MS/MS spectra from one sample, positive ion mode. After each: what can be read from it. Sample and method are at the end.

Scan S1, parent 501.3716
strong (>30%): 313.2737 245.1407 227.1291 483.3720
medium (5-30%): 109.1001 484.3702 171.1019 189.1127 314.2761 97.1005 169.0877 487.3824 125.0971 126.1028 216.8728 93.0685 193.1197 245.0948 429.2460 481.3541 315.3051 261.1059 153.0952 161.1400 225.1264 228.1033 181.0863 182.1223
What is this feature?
Ion formula probably C28H53O7+. Another ion of the same compound would help confirm this. RT = 7.7 min.
Annotated peaks: 93.0685 = C7H9+; 97.1005 = C7H13+; 109.1001 = C8H13+; 125.0971 = C8H13O+; 169.0877 = C9H13O3+; 171.1019 = C9H15O3+; 181.0863 = C10H13O3+; 189.1127 = C9H17O4+; 225.1264 = C16H17O+; 227.1291 = C12H19O4+; 245.1407 = C12H21O5+; 313.2737 = C19H37O3+; 483.3720 = C28H51O6+ (H2O lost)

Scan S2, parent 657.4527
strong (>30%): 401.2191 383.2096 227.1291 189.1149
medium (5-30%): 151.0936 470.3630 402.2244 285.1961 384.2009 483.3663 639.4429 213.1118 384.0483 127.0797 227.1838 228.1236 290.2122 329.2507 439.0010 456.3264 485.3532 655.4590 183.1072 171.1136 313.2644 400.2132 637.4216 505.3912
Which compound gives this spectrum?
Ion formula probably C36H65O10+. RT = 8.0 min.
Annotated peaks: 213.1118 = C11H17O4+; 227.1291 = C12H19O4+; 329.2507 = C22H33O2+; 383.2096 = C20H31O7+; 401.2191 = C20H33O8+; 483.3663 = C28H51O6+; 485.3532 = C27H49O7+; 505.3912 = C31H53O5+; 639.4429 = C36H63O9+ (H2O lost)

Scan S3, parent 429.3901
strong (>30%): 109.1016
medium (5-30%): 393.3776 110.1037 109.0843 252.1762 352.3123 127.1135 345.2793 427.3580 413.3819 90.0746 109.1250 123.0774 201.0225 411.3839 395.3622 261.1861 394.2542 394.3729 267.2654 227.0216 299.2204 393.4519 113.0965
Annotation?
Ion formula probably C26H53O4+. This scan alone may not settle the call. Much of the strong signal is not assigned to this ion. RT = 8.4 min

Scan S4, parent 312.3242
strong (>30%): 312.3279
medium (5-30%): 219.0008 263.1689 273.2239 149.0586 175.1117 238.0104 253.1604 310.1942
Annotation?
Ion formula probably C20H42NO+. This scan alone may not settle the call. Much of the strong signal is not assigned to this ion. RT = 8.1 min

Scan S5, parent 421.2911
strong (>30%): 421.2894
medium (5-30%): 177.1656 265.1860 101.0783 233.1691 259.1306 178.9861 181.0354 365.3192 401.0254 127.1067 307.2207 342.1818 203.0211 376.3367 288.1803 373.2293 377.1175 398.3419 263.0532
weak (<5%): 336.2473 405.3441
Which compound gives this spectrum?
Ion formula probably C23H42NaO5+. Another ion of the same compound would help confirm this. Much of the strong signal is not assigned to this ion. RT = 7.7 min

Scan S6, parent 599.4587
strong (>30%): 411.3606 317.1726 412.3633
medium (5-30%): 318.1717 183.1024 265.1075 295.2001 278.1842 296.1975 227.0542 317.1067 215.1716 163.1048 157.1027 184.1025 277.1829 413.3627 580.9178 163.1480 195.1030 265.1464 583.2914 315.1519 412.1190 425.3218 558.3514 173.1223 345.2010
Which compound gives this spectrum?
Ion formula probably C38H63O5+. This scan alone may not settle the call. RT = 9.2 min.
Annotated peaks: 157.1027 = C12H13+; 163.1480 = C12H19+; 183.1024 = C10H15O3+; 195.1030 = C11H15O3+; 265.1075 = C14H17O5+; 265.1464 = C15H21O4+; 277.1829 = C17H25O3+; 317.1726 = C19H25O4+; 411.3606 = C29H47O+; 413.3627 = C25H49O4+; 425.3218 = C25H45O5+
Structure candidates for C38H62O5 [M+H]+, most likely first: CCC(CCC(C)C1CCC2C3C(=O)C=C4CC(OC(=O)CCCCCCCC(=O)O)CCC4(C)C3CCC12C)C(C)C (in silico) 0.10; none of these 0.90

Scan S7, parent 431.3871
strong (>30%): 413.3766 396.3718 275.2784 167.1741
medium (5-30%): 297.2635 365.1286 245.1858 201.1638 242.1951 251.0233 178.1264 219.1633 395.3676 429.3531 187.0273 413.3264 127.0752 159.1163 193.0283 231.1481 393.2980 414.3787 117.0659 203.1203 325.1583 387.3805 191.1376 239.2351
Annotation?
Ion formula probably C29H51O2+. Much of the strong signal is not assigned to this ion. RT = 7.9 min

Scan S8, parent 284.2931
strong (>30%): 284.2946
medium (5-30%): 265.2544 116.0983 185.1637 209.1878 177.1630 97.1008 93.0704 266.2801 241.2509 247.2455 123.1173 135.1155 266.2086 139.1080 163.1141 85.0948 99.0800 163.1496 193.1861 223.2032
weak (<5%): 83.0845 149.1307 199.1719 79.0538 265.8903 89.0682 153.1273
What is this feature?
Ion formula probably C18H38NO+. This scan alone may not settle the call. RT = 7.7 min

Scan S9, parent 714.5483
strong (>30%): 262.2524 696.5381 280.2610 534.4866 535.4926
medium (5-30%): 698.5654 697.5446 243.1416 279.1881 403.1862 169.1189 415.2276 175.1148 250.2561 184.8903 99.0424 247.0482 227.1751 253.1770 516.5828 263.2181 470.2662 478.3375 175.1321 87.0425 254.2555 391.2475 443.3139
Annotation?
Ion formula probably C40H76NO9+. Class: Sphingolipids. RT = 8.6 min.
Annotated peaks: 87.0425 = C4H7O2+; 99.0424 = C5H7O2+; 175.1321 = C9H19O3+; 253.1770 = C15H25O3+; 262.2524 = C18H32N+; 280.2610 = C18H34NO+; 391.2475 = C23H35O5+; 478.3375 = C24H48NO8+; 534.4866 = C34H64NO3+; 535.4926 = C38H63O+; 696.5381 = C40H74NO8+ (H2O lost)

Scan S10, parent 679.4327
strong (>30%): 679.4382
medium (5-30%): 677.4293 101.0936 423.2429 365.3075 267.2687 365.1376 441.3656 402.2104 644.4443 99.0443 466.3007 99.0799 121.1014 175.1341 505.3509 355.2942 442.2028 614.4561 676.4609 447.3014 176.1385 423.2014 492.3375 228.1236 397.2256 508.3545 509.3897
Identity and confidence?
Ion formula probably C36H64NaO10+. Another ion of the same compound would help confirm this. RT = 8.1 min.
Annotated peaks: 99.0443 = C5H7O2+; 99.0799 = C6H11O+; 121.1014 = C9H13+; 175.1341 = C9H19O3+; 267.2687 = C18H35O+; 355.2942 = C23H40NaO+; 365.3075 = C23H41O3+; 397.2256 = C21H33O7+; 423.2014 = C20H32NaO8+; 423.2429 = C23H35O7+; 441.3656 = C28H50NaO2+; 509.3897 = C30H53O6+; 679.4382 = C36H64NaO10+ precursor

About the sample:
Instrument: maXis
Method: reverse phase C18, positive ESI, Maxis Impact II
Run type: blank
Data set: Lululemon clothes study
Keywords: clothes, beauty
